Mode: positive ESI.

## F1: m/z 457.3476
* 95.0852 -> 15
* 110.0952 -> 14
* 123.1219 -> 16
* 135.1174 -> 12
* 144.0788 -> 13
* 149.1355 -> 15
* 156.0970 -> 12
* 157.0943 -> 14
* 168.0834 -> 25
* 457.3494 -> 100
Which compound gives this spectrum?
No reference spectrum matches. No confident formula. Small ions: 135.1174 C10H15+. RT = 8.4 min

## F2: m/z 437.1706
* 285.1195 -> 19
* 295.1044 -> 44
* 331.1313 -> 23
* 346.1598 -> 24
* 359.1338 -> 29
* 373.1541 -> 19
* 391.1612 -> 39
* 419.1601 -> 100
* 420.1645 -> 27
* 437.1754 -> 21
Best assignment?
Ion formula probably C24H25N2O6+. Confidence 0.72. RT = 4.3 min.
Annotated peaks: m/z 373.1541 C23H21N2O3+ (CH2O2 + H2O lost); m/z 419.1601 C24H23N2O5+ (H2O lost); m/z 437.1754 C24H25N2O6+ (precursor)

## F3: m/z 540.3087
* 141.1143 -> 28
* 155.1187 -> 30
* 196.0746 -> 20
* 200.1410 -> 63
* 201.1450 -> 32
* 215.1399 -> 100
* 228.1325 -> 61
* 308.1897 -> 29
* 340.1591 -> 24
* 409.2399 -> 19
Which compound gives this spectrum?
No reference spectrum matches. No confident formula. Small ions: 155.1187 C8H15N2O+. RT = 3.7 min

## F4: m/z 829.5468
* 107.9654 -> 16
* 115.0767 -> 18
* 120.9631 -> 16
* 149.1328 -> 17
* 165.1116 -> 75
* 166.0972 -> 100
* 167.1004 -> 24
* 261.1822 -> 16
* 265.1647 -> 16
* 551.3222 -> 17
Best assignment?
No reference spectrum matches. No confident formula. Small ions: 149.1328 C11H17+, 115.0767 C6H11O2+. RT = 13.1 min

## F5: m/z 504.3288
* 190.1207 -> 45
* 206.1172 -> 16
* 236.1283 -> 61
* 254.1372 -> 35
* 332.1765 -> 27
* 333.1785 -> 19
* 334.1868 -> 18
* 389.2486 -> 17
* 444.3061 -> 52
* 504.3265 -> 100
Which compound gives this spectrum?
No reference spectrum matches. No confident formula. Losses from the precursor: C2H4O2 to 444.3061. RT = 8.8 min

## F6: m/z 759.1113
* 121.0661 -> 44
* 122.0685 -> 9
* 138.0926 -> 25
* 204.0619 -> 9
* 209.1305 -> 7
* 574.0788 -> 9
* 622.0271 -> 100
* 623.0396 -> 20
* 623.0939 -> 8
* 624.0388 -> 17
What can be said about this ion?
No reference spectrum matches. No confident formula. Small ions: 138.0926 C8H12NO+, 121.0661 C8H9O+. RT = 0.5 min

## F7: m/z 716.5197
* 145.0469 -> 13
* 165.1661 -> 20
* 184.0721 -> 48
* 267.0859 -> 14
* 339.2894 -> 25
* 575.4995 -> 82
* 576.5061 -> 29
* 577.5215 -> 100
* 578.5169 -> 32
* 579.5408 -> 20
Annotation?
Ion formula probably C39H75NO8P+. Class: Glycerophospholipids. Confidence 0.75. RT = 10.4 min.
Annotated peaks: m/z 184.0721 C5H15NO4P+; m/z 339.2894 C21H39O3+; m/z 575.4995 C37H67O4+; m/z 577.5215 C37H69O4+; m/z 578.5169 C36H68NO4+

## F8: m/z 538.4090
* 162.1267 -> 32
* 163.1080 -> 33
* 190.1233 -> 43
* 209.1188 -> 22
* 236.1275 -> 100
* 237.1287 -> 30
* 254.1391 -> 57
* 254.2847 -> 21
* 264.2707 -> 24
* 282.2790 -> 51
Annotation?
Ion formula probably C31H56NO6+. This ion alone may not settle the call. Confidence 0.71. RT = 9.8 min.
Annotated peaks: m/z 162.1267 C11H16N+; m/z 190.1233 C12H16NO+; m/z 209.1188 C12H17O3+; m/z 236.1275 C13H18NO3+; m/z 254.1391 C13H20NO4+; m/z 254.2847 C17H36N+; m/z 264.2707 C18H34N+; m/z 282.2790 C18H36NO+

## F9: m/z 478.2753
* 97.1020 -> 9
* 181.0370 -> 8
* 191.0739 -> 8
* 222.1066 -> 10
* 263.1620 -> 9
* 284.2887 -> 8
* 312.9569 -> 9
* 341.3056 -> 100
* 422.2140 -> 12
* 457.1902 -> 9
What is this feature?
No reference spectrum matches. No confident formula. Losses from the precursor: C4H8 to 422.2140. Small ions: 97.1020 C7H13+. RT = 7.3 min

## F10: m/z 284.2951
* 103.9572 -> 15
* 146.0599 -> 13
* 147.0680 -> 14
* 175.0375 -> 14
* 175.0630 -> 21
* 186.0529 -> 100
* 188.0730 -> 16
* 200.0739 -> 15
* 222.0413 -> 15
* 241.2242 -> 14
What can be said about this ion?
Ion formula probably C18H38NO+. Much of the strong signal is not assigned to this ion. RT = 10.0 min

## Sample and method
Species named by the depositors: Homo sapiens
Mass spectrometer: maXis
Preparation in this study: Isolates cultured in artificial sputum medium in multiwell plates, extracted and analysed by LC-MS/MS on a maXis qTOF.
Material: culture
Medium: artificial sputum medium
Data set: CF Strains ASM Media
Keywords: Cystic Fibrosis, isolates, pathogen
